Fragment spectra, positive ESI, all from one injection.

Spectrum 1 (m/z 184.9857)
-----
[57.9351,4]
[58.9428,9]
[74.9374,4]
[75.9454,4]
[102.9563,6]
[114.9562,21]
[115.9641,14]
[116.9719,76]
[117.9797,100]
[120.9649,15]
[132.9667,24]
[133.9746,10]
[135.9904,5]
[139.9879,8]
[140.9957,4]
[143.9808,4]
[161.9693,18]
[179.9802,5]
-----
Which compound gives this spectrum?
Likely inorganic or metal-containing ion. Eluted at 448 s.

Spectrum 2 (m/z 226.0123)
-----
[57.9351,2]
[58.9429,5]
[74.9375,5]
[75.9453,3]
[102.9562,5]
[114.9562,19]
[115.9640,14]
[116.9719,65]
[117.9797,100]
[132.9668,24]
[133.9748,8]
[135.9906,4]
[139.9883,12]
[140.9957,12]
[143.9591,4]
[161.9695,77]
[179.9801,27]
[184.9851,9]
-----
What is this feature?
Likely inorganic or metal-containing ion. Eluted at 449 s.

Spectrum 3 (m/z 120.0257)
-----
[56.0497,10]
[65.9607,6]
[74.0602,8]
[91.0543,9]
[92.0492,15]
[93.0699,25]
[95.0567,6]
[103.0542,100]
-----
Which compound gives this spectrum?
Not annotated. Eluted at 449 s.

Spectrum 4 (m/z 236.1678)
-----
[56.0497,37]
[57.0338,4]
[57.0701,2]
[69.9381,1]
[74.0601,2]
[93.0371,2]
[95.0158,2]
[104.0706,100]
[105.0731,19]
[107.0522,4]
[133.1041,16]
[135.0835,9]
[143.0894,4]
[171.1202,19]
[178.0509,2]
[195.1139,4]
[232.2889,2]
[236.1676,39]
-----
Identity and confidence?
Tentative formulas, best first: C11H26NO2S+ (88% of fragment height). If right, neutral C11H25NO2S, [M+H]+. If C11H26NO2S+: assigned ions: 171.1202 C10H19S+, 135.0835 C6H15OS+, 133.1041 C7H17S+, 107.0522 C4H11OS+, 104.0706 C4H10NO2+, 56.0497 C3H6N+. Eluted at 449 s.

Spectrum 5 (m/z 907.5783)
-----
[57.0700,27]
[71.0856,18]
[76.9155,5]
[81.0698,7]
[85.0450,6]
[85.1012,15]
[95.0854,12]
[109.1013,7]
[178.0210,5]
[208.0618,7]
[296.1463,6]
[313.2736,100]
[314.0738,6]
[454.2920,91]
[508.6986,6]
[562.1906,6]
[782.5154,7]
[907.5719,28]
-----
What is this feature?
Tentatively the lipid LPE 16:0 (C21H44NO7P, [2M+H]+). This ion alone may not settle the call. Eluted at 450 s.
Peak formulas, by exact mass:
57.0700 C4H9+
71.0856 C5H11+
81.0698 C6H9+
85.1012 C6H13+
95.0854 C7H11+
109.1013 C8H13+
313.2736 C19H37O3+
454.2920 C21H45NO7P+
907.5719 C42H89N2O14P2+ precursor

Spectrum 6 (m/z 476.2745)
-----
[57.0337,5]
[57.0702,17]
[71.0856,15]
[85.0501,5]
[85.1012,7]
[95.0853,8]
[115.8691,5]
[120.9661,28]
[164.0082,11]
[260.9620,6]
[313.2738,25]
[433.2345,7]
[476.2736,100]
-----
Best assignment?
Ion formula C21H44NNaO7P+; adduct and structure open. Eluted at 450 s.
Peak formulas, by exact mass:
57.0337 C3H5O+
57.0702 C4H9+
71.0856 C5H11+
85.1012 C6H13+
95.0853 C7H11+
164.0082 C2H8NNaO4P+
313.2738 C19H37O3+
476.2736 C21H44NNaO7P+ precursor

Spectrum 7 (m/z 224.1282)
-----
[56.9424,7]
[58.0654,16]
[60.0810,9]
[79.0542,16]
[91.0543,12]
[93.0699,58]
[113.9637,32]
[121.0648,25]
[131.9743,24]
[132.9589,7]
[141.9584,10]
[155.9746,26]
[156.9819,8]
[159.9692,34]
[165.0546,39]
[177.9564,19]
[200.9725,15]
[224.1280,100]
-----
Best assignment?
Ion formula C12H18NO3+; adduct and structure open. Eluted at 451 s.

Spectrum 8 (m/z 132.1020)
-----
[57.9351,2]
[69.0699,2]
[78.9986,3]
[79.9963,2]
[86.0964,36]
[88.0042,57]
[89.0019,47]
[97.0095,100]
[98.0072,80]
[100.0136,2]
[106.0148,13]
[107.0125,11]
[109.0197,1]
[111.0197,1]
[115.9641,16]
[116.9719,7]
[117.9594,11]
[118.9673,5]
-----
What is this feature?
Ion formula C6H14NO2+; adduct and structure open. Some main peaks are unassigned, so the spectrum may be mixed. Eluted at 451 s.

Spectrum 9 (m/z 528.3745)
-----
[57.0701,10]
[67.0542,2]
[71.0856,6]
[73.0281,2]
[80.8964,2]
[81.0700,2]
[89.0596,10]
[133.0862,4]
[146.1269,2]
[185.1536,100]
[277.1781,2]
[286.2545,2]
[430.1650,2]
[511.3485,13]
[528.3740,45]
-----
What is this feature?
[M+NH4]+ of C25H50O10; best candidate, uncertain: CCCCCCCCC(=O)OCCOCCOCCOCCOCCOCCOCCOCCO. Eluted at 452 s.
Peak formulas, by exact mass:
57.0701 C4H9+
71.0856 C5H11+
89.0596 C4H9O2+
185.1536 C11H21O2+
511.3485 C25H51O10+
528.3740 C25H54NO10+ precursor
Structure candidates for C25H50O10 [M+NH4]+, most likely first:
CCCCCCCCC(=O)OCCOCCOCCOCCOCCOCCOCCOCCO: 66%
other: 34%

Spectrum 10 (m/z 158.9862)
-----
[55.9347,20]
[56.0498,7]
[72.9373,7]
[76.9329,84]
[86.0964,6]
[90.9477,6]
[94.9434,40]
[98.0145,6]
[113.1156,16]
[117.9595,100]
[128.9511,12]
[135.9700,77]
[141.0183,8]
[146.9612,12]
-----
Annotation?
Likely inorganic or metal-containing ion. Eluted at 452 s.

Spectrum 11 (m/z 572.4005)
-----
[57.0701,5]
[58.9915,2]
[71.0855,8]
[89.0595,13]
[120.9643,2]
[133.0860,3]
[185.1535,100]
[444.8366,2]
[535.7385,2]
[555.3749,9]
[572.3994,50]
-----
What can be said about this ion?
[M+NH4]+ of C27H54O11, probably CCCCCCCCC(=O)OCCOCCOCCOCCOCCOCCOCCOCCOCCO. Eluted at 452 s.
Peak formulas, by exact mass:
57.0701 C4H9+ (*CCCC)
71.0855 C5H11+ (*CCCCC)
89.0595 C4H9O2+ (*CCOCCO)
185.1535 C11H21O2+ (*CCOC(=O)CCCCCCCC)
555.3749 C27H55O11+
572.3994 C27H58NO11+ precursor
Structure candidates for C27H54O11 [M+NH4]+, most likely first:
CCCCCCCCC(=O)OCCOCCOCCOCCOCCOCCOCCOCCOCCO: 71%
other: 29%

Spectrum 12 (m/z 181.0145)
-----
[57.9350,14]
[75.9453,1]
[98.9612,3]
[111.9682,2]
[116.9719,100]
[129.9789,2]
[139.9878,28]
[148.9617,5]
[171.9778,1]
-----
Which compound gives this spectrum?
Likely inorganic or metal-containing ion. Eluted at 453 s.

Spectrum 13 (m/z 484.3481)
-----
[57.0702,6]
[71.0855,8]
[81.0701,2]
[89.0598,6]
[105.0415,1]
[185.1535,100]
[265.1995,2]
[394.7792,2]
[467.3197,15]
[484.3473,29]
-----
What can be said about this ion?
[M+NH4]+ of C23H46O9, probably CCCCCCCCC(=O)OCCOCCOCCOCCOCCOCCOCCO. Class: Fatty Acyls. Eluted at 453 s.
Peak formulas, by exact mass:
57.0702 C4H9+ (*CCCC)
71.0855 C5H11+ (*CCCCC)
89.0598 C4H9O2+ (*CCOCCO)
185.1535 C11H21O2+ (*CCOC(=O)CCCCCCCC)
467.3197 C23H47O9+
484.3473 C23H50NO9+ precursor
Structure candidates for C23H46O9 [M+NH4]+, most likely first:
CCCCCCCCC(=O)OCCOCCOCCOCCOCCOCCOCCO: 72%
other: 28%

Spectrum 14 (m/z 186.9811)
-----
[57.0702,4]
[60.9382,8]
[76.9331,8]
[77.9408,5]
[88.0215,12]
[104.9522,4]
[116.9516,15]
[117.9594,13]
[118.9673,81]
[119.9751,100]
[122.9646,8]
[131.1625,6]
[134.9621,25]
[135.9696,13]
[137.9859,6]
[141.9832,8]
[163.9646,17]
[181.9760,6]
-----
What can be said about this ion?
Likely inorganic or metal-containing ion. Eluted at 454 s.

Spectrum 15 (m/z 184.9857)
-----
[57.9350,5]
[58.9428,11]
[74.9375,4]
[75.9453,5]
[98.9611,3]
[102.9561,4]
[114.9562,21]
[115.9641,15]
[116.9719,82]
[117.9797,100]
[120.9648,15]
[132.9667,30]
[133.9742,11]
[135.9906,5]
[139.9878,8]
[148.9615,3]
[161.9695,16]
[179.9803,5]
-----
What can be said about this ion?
Likely inorganic or metal-containing ion. Eluted at 454 s.

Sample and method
Source: Pseudomonas aeruginosa
MS platform: Q Exactive
Study design: Eight clinical Pseudomonas aeruginosa isolates from cystic fibrosis patients were cultured in LB and extracted with three solvent methods to profile specialized metabolites such as quinolones, rhamnolipids, phenazines and pyochelins. Extraction solvent effects on metabolite diversity were compared.
Strain: isolate VVP8
Medium: Lysogeny Broth (LB)
Extract: ethyl acetate then methanol
Material: culture
Health: cystic fibrosis clinical isolate
Title: P aeruginosa specialized metabolome
Accession: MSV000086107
